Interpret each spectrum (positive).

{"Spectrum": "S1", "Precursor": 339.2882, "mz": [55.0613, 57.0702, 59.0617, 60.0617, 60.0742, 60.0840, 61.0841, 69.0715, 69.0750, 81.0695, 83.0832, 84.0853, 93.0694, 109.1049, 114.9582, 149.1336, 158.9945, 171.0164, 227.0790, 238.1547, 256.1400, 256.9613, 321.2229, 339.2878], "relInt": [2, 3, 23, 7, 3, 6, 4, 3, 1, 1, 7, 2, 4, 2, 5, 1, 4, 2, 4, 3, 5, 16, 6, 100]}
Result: By mass alone: 93.0694 C7H9+, 81.0695 C6H9+, 57.0702 C4H9+. No formula scored well. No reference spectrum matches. It comes off at 8.1 min.

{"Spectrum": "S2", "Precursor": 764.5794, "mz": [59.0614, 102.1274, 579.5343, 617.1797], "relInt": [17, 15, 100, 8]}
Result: By mass alone: 102.1274 C6H16N+, 59.0614 C2H7N2+. No formula scored well. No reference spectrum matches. It comes off at 8.5 min.

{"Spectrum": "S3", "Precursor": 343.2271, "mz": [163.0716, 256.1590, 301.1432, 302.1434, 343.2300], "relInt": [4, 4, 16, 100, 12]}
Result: Tentative composition C22H31O3+. This scan alone may not settle the call. Much of the strong signal is not assigned to this ion. It comes off at 8.5 min.

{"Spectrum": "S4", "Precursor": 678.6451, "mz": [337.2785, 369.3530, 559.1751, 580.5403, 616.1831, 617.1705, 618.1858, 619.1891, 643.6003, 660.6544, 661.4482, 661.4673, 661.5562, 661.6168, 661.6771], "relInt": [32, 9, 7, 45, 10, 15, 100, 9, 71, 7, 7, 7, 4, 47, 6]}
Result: Mass differences fit NH3 to 661.6168, H2O + NH3 to 643.6003. No formula scored well. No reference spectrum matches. It comes off at 9.1 min.

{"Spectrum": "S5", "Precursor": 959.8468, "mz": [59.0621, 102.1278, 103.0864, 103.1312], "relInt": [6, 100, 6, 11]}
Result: By mass alone: 103.0864 C4H11N2O+, 102.1278 C6H16N+. No formula scored well. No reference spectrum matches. It comes off at 10.5 min.

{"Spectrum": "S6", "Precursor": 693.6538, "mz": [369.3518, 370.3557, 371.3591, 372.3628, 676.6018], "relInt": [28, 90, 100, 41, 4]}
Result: Tentative composition C48H85O2+. It comes off at 10.6 min.

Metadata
Species: Mus musculus
Study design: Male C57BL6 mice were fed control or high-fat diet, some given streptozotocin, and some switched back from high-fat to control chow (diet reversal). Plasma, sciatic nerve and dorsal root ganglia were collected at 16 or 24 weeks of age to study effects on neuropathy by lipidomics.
Material: plasma
Time: 24 weeks of age
Treatment: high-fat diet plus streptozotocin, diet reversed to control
Strain: C57BL/6
Dataset: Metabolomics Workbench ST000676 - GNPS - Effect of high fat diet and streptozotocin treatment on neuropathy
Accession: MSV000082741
